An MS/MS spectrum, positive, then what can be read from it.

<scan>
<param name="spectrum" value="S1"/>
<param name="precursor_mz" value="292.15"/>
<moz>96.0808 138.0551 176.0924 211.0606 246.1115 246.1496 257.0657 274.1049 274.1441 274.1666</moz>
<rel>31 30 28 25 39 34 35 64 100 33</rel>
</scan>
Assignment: Fragments with one fitting formula: 96.0808 C6H10N+. No confident formula. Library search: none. It comes off at 2.1 min.

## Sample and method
Source given for the study: environmental samples
Acquired on: Q Exactive
Material: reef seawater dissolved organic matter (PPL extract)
Extract: solid-phase extraction (PPL)
Setting: coral reef, Moorea
Dataset: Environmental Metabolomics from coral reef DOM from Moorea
